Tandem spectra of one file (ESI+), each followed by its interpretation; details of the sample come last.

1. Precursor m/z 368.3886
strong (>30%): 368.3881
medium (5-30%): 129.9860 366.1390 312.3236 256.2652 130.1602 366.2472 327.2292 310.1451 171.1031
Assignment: Best ion formula, uncertain: C24H50NO+. This scan alone may not settle the call. Retention time: 856 s.

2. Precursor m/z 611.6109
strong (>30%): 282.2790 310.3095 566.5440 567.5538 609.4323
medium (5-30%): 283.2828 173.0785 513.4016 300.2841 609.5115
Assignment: Candidate ion formulas, none certain: C38H79N2O3+ (score 0.31, explains 50%). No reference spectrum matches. Retention time: 844 s.

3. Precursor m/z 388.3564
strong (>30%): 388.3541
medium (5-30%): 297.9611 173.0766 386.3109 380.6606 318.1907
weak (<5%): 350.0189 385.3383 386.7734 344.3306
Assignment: Best ion formula, uncertain: C24H47NNaO+. Another ion of the same compound would help confirm this. Retention time: 824 s.

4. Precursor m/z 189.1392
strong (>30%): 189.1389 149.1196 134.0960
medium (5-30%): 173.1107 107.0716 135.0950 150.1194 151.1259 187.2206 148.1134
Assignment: C12H17N2+; most likely C12H16N2 as [M+H]+. No structure assigned. This scan alone may not settle the call. Confidence 0.83. Retention time: 847 s.
Possible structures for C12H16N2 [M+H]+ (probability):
- 2-(N,2,4,6-tetramethylanilino)acetonitrile, Cc1cc(C)c(N(C)CC#N)c(C)c1, p=0.27
- other, p=0.73
Peak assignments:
- m/z 134.0960 C9H12N+ loss of C3H5N
- m/z 148.1134 C10H14N+ loss of C2H3N
- m/z 189.1389 precursor

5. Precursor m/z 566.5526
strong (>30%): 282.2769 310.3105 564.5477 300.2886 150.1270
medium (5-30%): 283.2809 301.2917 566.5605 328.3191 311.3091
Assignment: Best ion formula, uncertain: C36H72NO3+. Retention time: 833 s.

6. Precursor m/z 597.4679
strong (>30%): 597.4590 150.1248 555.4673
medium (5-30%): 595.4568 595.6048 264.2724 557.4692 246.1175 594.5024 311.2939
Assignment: No formula scored well. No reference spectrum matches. Retention time: 839 s.

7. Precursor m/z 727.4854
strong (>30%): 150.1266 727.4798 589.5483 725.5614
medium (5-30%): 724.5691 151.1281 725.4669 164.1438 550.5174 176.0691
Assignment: By mass alone: 164.1438 C11H18N+. No formula scored well. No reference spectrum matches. Retention time: 854 s.

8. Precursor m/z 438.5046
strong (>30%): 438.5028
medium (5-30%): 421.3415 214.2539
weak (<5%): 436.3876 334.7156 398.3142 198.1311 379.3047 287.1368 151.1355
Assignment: Best ion formula, uncertain: C30H64N+. This scan alone may not settle the call. Retention time: 864 s.

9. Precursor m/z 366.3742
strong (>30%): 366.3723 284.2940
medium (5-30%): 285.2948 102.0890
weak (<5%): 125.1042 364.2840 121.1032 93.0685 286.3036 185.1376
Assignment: C24H48NO+; most likely C24H47NO as [M+H]+. No structure assigned. This scan alone may not settle the call. Confidence 0.75. Retention time: 822 s.
Peak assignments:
- m/z 93.0685 C7H9+
- m/z 284.2940 C18H38NO+ loss of C6H10
- m/z 366.3723 precursor

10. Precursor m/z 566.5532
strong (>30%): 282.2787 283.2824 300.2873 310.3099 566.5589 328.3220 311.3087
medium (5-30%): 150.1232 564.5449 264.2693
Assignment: Best ion formula, uncertain: C36H72NO3+. Retention time: 834 s.

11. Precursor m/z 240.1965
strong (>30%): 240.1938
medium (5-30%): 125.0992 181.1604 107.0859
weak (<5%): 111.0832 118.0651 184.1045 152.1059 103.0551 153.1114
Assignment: Best ion formula, uncertain: C14H26NO2+. This scan alone may not settle the call. Retention time: 842 s.

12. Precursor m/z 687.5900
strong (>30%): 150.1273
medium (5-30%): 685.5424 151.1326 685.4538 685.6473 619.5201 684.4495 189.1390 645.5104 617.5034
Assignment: Losses from the precursor: C5H8 to 619.5201. No formula scored well. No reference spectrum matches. Retention time: 860 s.

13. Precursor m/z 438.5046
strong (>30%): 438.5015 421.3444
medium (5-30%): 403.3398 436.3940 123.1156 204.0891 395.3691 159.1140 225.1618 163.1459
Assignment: Best ion formula, uncertain: C30H64N+. This scan alone may not settle the call. Retention time: 858 s.

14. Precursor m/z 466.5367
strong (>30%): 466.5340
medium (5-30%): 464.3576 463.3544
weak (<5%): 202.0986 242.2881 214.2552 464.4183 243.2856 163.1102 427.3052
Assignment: Best ion formula, uncertain: C32H68N+. Retention time: 812 s.

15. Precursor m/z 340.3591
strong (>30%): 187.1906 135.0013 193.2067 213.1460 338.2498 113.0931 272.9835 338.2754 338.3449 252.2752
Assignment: Best ion formula, uncertain: C22H46NO+. This scan alone may not settle the call. Retention time: 834 s.

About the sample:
Sample origin: Streptococcus pneumoniae
Instrument: maXis
Preparation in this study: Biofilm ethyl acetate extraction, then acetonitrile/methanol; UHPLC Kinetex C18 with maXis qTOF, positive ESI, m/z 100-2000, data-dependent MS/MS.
This injection: material: biofilm extract
Title: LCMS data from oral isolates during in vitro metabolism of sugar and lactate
